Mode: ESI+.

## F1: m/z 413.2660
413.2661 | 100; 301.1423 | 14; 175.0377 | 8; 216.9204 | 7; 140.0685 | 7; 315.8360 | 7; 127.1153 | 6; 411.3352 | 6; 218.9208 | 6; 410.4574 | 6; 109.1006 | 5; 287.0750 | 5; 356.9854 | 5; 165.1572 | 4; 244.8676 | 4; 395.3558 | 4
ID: Best ion formula, uncertain: C24H38NaO4+. A better scan would help confirm this. RT = 8.3 min

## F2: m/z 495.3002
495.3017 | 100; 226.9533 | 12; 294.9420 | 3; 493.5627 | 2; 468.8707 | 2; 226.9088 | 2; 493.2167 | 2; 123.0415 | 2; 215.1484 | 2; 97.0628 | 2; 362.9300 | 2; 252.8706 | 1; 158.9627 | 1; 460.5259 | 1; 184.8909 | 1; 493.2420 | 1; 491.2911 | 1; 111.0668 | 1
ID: The ion is C29H45NaO3P+. Another ion of the same compound would help confirm this. RT = 8.3 min

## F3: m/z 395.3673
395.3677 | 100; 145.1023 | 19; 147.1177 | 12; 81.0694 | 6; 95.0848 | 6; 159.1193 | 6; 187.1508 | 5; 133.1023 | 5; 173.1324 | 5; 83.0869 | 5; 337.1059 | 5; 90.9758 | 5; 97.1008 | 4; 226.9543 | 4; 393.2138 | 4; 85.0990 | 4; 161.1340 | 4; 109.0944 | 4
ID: Best ion formula, uncertain: C29H47+. RT = 8.4 min

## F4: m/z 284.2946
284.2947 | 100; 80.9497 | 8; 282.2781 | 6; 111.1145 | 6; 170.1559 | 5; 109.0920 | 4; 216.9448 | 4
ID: The ion is C18H38NO+. RT = 8.4 min

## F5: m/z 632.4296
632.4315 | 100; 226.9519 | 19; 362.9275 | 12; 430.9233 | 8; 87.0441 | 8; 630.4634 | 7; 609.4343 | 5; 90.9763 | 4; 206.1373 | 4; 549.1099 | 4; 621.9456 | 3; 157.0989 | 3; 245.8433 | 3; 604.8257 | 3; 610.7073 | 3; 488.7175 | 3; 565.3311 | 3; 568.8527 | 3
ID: Best ion formula, uncertain: C33H63NO8P+. A better scan would help confirm this. RT = 8.4 min

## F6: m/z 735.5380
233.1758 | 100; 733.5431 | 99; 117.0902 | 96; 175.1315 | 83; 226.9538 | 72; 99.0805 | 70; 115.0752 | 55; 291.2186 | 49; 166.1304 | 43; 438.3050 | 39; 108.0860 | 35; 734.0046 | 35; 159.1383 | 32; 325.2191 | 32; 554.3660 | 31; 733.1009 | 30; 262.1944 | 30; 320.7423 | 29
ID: Fragments with one fitting formula: 159.1383 C9H19O2+, 99.0805 C6H11O+. RT = 8.4 min

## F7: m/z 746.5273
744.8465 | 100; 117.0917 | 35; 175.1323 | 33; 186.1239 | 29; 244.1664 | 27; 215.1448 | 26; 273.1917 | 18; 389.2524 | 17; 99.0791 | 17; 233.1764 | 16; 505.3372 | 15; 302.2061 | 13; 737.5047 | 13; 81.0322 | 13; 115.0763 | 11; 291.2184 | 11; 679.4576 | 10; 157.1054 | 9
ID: Fragments with one fitting formula: 117.0917 C6H13O2+. RT = 8.4 min

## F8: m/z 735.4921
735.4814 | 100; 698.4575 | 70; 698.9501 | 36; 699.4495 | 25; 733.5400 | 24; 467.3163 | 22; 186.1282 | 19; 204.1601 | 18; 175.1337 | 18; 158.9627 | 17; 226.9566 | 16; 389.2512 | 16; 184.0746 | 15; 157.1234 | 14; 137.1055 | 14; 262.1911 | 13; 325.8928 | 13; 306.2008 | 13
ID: Best ion formula, uncertain: C37H72N2O10P+. RT = 8.4 min

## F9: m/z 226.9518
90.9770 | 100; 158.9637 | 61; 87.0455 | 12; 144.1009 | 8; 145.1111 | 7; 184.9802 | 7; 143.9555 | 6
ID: Reads as salt cluster ion (C3HO4F3Na3+). RT = 8.5 min

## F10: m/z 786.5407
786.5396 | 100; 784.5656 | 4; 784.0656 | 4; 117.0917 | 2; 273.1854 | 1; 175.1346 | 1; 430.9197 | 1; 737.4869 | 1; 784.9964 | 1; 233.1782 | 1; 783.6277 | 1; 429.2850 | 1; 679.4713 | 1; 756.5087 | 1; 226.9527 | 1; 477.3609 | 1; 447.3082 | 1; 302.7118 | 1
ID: Best ion formula, uncertain: C46H77NO7P+. A better scan would help confirm this. RT = 8.5 min

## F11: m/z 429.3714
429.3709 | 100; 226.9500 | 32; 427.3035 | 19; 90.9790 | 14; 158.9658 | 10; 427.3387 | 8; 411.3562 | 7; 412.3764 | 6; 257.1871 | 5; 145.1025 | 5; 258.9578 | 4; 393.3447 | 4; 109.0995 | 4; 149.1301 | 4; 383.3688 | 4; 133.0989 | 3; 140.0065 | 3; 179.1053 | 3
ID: Best ion formula, uncertain: C29H49O2+. RT = 8.5 min

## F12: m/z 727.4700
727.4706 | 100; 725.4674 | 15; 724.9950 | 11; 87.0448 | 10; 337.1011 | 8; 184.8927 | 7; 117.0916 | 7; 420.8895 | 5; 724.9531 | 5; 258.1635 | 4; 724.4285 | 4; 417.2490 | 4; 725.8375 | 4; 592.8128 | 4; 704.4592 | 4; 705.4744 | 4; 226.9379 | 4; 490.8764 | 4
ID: Fragments with one fitting formula: 117.0916 C6H13O2+, 87.0448 C4H7O2+. RT = 8.5 min

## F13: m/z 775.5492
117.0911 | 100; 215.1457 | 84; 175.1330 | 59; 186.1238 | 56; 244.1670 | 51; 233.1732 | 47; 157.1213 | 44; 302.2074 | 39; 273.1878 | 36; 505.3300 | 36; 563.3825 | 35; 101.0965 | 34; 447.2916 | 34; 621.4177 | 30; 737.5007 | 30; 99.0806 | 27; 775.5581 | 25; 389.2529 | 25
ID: Fragments with one fitting formula: 117.0911 C6H13O2+, 101.0965 C6H13O+, 99.0806 C6H11O+. RT = 8.5 min

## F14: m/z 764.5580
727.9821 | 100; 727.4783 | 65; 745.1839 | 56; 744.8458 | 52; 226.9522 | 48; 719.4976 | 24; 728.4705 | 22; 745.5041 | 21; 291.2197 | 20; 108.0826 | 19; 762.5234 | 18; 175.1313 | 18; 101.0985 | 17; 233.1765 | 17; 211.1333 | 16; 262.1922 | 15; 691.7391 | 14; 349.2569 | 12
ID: Best ion formula, uncertain: C44H79NO7P+. A better scan would help confirm this. Some main peaks are unassigned, so the spectrum may be mixed. RT = 8.6 min

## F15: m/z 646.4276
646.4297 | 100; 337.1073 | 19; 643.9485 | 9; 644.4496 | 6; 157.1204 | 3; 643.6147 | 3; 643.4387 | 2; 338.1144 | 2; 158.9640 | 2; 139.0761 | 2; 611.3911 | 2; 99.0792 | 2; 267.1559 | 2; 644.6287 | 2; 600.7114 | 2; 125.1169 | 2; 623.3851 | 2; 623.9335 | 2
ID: Losses from the precursor: H2O + NH3 to 611.3911. Fragments with one fitting formula: 139.0761 C8H11O2+. RT = 8.6 min

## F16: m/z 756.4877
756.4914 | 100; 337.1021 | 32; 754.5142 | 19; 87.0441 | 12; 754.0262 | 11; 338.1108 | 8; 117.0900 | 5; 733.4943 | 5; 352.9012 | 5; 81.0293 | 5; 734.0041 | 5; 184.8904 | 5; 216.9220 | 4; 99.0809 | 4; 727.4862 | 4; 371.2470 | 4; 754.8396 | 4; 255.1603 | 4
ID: Best ion formula, uncertain: C40H70NO12+. A better scan would help confirm this. RT = 8.7 min

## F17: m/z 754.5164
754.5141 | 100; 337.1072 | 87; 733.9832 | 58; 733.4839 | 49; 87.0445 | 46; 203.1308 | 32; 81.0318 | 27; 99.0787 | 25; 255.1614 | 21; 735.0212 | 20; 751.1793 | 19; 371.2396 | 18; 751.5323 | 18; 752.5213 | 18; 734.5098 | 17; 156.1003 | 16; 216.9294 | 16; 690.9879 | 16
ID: Losses from the precursor: HF to 734.5098. Fragments with one fitting formula: 87.0445 C4H7O2+. RT = 8.8 min

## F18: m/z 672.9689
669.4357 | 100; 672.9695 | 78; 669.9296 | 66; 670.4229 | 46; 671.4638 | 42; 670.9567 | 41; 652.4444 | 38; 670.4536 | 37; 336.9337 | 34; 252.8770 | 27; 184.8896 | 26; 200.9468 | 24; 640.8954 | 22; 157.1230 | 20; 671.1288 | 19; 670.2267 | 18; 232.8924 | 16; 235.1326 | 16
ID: Fragments with one fitting formula: 157.1230 C9H17O2+. RT = 8.8 min

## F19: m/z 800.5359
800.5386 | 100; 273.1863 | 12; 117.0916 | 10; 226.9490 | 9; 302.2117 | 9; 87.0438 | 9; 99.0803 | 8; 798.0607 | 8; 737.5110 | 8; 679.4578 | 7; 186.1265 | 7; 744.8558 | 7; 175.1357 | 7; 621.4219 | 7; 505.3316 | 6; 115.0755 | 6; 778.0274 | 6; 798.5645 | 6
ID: Fragments with one fitting formula: 117.0916 C6H13O2+, 115.0755 C6H11O2+, 87.0438 C4H7O2+. RT = 8.8 min

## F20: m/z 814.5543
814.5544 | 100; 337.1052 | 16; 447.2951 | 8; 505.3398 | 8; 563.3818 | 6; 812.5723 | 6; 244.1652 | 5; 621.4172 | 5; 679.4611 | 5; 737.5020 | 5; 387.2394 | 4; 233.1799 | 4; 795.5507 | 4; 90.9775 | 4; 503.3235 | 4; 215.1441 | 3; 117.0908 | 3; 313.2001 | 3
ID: Best ion formula, uncertain: C42H82NNaO10P+. A better scan would help confirm this. RT = 8.8 min

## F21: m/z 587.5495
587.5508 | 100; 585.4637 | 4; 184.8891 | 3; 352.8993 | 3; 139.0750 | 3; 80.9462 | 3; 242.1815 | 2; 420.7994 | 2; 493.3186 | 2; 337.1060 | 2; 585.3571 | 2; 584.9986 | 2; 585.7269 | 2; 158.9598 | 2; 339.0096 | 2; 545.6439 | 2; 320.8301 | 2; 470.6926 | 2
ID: Best ion formula, uncertain: C36H72N2NaO2+. Another ion of the same compound would help confirm this. RT = 8.9 min

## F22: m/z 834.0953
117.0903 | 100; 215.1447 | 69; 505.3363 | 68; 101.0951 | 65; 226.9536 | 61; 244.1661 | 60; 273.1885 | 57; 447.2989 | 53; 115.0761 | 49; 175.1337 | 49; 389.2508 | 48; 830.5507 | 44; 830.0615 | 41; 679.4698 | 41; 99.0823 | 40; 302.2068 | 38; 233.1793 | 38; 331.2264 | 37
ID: Fragments with one fitting formula: 115.0761 C6H11O2+. RT = 8.9 min

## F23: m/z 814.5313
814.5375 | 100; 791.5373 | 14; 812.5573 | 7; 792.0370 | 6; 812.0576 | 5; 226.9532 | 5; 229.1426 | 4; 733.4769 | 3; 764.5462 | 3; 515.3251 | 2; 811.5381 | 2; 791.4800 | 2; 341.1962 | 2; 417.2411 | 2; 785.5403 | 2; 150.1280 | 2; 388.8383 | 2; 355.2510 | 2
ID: Fragments with one fitting formula: 150.1280 C10H16N+. RT = 9.0 min

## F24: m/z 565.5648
282.2783 | 100 (C18H36NO+); 565.5679 | 84 (precursor); 310.3119 | 76; 311.3138 | 18; 327.3354 | 18 (C20H43N2O+); 281.2942 | 17 (C18H37N2+); 226.9504 | 16; 158.9635 | 16; 309.3253 | 14 (C20H41N2+); 283.2821 | 11; 299.3080 | 10; 562.3340 | 9; 362.9295 | 8; 563.3764 | 7; 90.9751 | 6; 186.1233 | 6; 81.0311 | 5; 273.1825 | 4
ID: [M+H]+ of C36H72N2O2; probably N-[2-(hexadecanoylamino)ethyl]octadecanamide, CCCCCCCCCCCCCCCCCC(=O)NCCNC(=O)CCCCCCCCCCCCCCC or a near isomer. Likely class: Fatty Acyls. A better scan would help confirm this. RT = 9.0 min.
Possible structures for C36H72N2O2 [M+H]+ (probability): 0.71 N-[2-(hexadecanoylamino)ethyl]octadecanamide, CCCCCCCCCCCCCCCCCC(=O)NCCNC(=O)CCCCCCCCCCCCCCC; 0.29 other

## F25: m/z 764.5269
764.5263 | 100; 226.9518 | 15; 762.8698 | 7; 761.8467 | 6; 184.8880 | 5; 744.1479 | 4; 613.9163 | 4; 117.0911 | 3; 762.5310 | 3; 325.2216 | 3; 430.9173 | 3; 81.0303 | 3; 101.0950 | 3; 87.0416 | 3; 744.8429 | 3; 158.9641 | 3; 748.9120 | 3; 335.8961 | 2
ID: Best ion formula, uncertain: C43H75NO8P+. A better scan would help confirm this. RT = 9.0 min

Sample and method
Organism or sample type: Homo sapiens
Mass spectrometer: maXis
Material: feces
Dataset: Danone fermentation study
